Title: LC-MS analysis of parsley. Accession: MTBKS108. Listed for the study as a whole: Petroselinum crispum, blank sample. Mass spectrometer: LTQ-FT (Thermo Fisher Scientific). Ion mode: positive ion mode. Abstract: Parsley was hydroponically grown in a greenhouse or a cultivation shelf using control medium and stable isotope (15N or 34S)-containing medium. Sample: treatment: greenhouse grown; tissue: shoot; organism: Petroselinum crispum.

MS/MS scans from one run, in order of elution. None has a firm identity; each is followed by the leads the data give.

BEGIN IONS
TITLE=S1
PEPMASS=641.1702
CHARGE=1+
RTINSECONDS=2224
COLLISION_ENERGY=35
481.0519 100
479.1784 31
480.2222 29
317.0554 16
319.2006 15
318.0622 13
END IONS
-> Ion formula C28H33O17+; adduct and structure open. This scan alone may not settle the call. Some main peaks are unassigned, so the spectrum may be mixed.

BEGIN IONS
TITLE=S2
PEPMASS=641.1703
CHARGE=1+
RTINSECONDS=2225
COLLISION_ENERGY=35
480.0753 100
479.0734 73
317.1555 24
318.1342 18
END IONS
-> Ion formula C28H33O17+; adduct and structure open. This scan alone may not settle the call.

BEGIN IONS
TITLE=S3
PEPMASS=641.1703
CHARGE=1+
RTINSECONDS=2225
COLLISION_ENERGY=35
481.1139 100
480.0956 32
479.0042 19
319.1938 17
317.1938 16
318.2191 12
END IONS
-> [M+H]+ of C28H32O17; probably Isorhamnetin-3,7-di-O-glucoside, COc1cc(-c2oc3cc(OC4OC(CO)C(O)C(O)C4O)cc(O)c3c(=O)c2OC2OC(CO)C(O)C(O)C2O)ccc1O or a near isomer. Likely class: Flavonoids. This scan alone may not settle the call.
Structure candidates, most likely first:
- 8% Isorhamnetin-3,7-di-O-glucoside, COc1cc(-c2oc3cc(OC4OC(CO)C(O)C(O)C4O)cc(O)c3c(=O)c2OC2OC(CO)C(O)C(O)C2O)ccc1O as [M+H]+
- 3% Pedunculosumoside F, O=c1c(CO)c(-c2ccc(OC3OC(CO)C(O)C(O)C3O)c(O)c2)oc2cc(OC3OC(CO)C(O)C(O)C3O)cc(O)c12 as [M+H]+
- 3% COc1cc(-c2oc3cc(O)cc(O)c3c(=O)c2OC2OC(CO)C(O)C(O)C2O)ccc1OC1OC(CO)C(O)C(O)C1O as [M+H]+
- 3% Petunidin 3,5-O-diglucoside, COc1cc(-c2[o+]c3cc(O)cc(OC4OC(CO)C(O)C(O)C4O)c3cc2OC2OC(CO)C(O)C(O)C2O)cc(O)c1O as [M]+
- 83% not listed
Peak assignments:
- 481.1139: C25H21O10+

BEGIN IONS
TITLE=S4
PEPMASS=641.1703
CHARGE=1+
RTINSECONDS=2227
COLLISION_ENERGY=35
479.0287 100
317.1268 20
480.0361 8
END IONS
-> [M+H]+ of C28H32O17: Isorhamnetin-3,7-di-O-glucoside, COc1cc(-c2oc3cc(OC4OC(CO)C(O)C(O)C4O)cc(O)c3c(=O)c2OC2OC(CO)C(O)C(O)C2O)ccc1O, or an isomer much like it. This scan alone may not settle the call.
Peak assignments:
- 479.0287: C16H15O17+

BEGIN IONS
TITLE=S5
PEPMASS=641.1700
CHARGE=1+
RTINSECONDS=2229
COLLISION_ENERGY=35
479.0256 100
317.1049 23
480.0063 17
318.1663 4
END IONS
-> Ion formula C28H33O17+; adduct and structure open. This scan alone may not settle the call.

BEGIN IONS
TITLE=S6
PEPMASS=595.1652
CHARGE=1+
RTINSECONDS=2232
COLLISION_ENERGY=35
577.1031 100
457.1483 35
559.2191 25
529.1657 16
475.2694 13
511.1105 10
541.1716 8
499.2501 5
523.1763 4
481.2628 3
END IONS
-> Ion formula probably C27H31O15+. This scan alone may not settle the call. Some main peaks are unassigned, so the spectrum may be mixed.

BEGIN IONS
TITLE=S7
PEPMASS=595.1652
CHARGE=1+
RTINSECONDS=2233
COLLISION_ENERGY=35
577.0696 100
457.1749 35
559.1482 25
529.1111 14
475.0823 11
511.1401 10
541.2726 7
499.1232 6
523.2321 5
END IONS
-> Ion formula probably C27H31O15+. This scan alone may not settle the call. Some main peaks are unassigned, so the spectrum may be mixed.

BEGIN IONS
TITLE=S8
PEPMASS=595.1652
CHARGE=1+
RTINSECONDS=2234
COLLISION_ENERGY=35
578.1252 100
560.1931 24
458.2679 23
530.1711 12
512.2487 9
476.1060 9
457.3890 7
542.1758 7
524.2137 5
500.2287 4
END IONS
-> Ion formula probably C27H31O15+. This scan alone may not settle the call.

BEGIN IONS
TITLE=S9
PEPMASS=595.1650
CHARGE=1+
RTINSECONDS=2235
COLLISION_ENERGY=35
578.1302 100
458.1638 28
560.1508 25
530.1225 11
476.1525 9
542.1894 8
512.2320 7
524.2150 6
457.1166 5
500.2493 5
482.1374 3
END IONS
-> Ion formula probably C27H31O15+. This scan alone may not settle the call.

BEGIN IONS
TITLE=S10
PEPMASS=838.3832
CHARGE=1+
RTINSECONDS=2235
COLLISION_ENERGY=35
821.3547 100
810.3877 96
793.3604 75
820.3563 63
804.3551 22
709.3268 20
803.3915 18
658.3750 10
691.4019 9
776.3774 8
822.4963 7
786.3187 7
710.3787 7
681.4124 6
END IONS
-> Mass differences fit NH3 to 821.3547, CO to 810.3877, CH3NO to 793.3604. Formula: undetermined. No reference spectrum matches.

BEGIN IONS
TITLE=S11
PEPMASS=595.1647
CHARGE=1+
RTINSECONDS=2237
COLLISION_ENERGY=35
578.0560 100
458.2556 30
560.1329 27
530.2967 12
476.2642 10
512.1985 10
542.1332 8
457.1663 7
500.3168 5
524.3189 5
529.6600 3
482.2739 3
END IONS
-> Ion formula C27H31O15+; adduct and structure open. This scan alone may not settle the call. Some main peaks are unassigned, so the spectrum may be mixed.

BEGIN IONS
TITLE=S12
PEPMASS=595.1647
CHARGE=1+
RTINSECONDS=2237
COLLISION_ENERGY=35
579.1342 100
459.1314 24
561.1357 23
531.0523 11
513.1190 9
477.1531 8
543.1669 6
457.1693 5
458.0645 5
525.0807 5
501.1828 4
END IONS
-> Ion formula C27H31O15+; adduct and structure open. This scan alone may not settle the call.
Peak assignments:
- 579.1342: C26H27O15+ (loss of CH4)

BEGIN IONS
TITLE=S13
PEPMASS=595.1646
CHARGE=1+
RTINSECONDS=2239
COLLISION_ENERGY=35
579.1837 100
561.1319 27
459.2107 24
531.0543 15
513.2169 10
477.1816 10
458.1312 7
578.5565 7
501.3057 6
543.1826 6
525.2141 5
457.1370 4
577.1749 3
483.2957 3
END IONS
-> Ion formula C27H31O15+; adduct and structure open. This scan alone may not settle the call. Some main peaks are unassigned, so the spectrum may be mixed.

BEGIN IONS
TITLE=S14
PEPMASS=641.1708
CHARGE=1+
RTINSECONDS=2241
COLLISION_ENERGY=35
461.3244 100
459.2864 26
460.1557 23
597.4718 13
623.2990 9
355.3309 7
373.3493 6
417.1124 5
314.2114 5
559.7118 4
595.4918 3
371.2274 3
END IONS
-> Ion formula probably C28H33O17+. This scan alone may not settle the call. Some main peaks are unassigned, so the spectrum may be mixed.

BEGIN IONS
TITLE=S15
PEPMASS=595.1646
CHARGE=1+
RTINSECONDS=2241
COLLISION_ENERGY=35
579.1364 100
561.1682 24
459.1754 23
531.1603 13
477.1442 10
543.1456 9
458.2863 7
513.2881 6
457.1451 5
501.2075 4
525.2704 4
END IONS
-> Ion formula probably C27H31O15+. This scan alone may not settle the call.
Peak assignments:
- 579.1364: C26H27O15+ (loss of CH4)

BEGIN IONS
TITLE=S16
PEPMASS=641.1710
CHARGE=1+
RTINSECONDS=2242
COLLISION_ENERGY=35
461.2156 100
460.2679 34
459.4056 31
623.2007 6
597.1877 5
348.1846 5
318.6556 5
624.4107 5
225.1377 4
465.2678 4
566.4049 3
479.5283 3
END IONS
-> [M+H]+ of C28H32O17: Isorhamnetin-3,7-di-O-glucoside, COc1cc(-c2oc3cc(OC4OC(CO)C(O)C(O)C4O)cc(O)c3c(=O)c2OC2OC(CO)C(O)C(O)C2O)ccc1O, or an isomer much like it. Likely class: Flavonoids. This scan alone may not settle the call.

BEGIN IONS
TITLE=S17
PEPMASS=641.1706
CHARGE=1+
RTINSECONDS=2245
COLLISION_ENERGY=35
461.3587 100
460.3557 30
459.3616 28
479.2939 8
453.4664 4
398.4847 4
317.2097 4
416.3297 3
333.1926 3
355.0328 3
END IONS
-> Ion formula C28H33O17+; adduct and structure open. This scan alone may not settle the call. Some main peaks are unassigned, so the spectrum may be mixed.

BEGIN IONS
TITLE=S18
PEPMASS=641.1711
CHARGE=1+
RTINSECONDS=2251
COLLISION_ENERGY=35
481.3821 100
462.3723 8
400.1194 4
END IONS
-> Ion formula probably C28H33O17+. This scan alone may not settle the call. Some main peaks are unassigned, so the spectrum may be mixed.

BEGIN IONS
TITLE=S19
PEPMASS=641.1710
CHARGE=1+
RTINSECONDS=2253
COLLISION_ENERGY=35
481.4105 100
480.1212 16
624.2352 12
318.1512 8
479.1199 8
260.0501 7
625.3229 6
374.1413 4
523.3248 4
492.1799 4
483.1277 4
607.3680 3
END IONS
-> Ion formula probably C28H33O17+. This scan alone may not settle the call. Some main peaks are unassigned, so the spectrum may be mixed.

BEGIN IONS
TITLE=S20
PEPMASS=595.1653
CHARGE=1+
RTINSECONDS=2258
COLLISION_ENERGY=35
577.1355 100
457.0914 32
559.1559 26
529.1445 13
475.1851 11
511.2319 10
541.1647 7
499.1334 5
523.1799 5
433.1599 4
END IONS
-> Ion formula C27H31O15+; adduct and structure open. This scan alone may not settle the call. Some main peaks are unassigned, so the spectrum may be mixed.

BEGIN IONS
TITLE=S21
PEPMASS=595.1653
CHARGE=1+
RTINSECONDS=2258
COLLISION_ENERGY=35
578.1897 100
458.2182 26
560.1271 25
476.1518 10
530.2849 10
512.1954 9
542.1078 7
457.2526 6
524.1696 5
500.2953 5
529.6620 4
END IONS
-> Ion formula C27H31O15+; adduct and structure open. This scan alone may not settle the call. Some main peaks are unassigned, so the spectrum may be mixed.

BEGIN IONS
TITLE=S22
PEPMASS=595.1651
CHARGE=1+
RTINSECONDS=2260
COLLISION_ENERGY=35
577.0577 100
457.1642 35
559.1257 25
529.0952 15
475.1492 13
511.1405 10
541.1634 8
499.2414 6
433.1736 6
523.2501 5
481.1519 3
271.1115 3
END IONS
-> Ion formula C27H31O15+; adduct and structure open. This scan alone may not settle the call. Some main peaks are unassigned, so the spectrum may be mixed.

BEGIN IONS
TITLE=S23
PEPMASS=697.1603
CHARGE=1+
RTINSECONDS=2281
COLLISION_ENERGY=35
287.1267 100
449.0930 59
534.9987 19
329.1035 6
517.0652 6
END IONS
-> Ion C30H33O19+, likely [M+H]+ of C30H32O19; structure open. This scan alone may not settle the call.
Structure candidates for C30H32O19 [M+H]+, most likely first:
- 13% Kaempferol 3-(6''-malonylglucoside)-7-glucoside, O=C(O)CC(=O)OCC1OC(Oc2c(-c3ccc(O)cc3)oc3cc(OC4OC(CO)C(O)C(O)C4O)cc(O)c3c2=O)C(O)C(O)C1O
- 87% not listed
Peak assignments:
- 517.0652: C16H21O19+
- 449.0930: C17H21O14+
- 329.1035: C18H17O6+
- 287.1267: C17H19O4+

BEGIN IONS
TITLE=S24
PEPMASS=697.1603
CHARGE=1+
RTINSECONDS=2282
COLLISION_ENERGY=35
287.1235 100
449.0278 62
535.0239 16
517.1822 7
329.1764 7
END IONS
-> Ion formula probably C30H33O19+. This scan alone may not settle the call. Some main peaks are unassigned, so the spectrum may be mixed.

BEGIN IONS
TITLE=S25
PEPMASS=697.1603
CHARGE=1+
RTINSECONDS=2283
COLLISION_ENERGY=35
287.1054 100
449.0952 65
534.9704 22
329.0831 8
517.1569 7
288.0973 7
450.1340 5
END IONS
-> Ion formula probably C30H33O19+. This scan alone may not settle the call.

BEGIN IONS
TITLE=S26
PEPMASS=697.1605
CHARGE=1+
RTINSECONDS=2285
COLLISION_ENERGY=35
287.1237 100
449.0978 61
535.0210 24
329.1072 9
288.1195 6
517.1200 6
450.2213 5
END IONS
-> Ion formula C30H33O19+; adduct and structure open. This scan alone may not settle the call. Some main peaks are unassigned, so the spectrum may be mixed.

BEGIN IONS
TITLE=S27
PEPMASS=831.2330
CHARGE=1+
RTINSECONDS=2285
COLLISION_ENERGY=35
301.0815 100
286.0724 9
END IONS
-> Ion formula probably C39H43O20+. This scan alone may not settle the call. Some main peaks are unassigned, so the spectrum may be mixed.

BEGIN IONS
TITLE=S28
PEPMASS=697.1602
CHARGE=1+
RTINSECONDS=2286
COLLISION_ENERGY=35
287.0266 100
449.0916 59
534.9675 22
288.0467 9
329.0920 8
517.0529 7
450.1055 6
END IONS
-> Ion formula C30H33O19+; adduct and structure open. This scan alone may not settle the call.

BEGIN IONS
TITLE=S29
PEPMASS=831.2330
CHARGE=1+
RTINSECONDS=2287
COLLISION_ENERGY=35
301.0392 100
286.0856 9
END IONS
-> Ion formula probably C39H43O20+. This scan alone may not settle the call.
Structure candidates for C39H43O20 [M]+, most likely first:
- 17% Alatanin 2, COc1cc(-c2[o+]c3cc(O)cc(O)c3cc2OC2OC(COC3OC(CO)C(O)C(O)C3O)C(OC(=O)C=Cc3cc(OC)c(O)c(OC)c3)C(O)C2O)ccc1O
- 83% not listed
Peak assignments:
- 301.0392: C8H13O12+
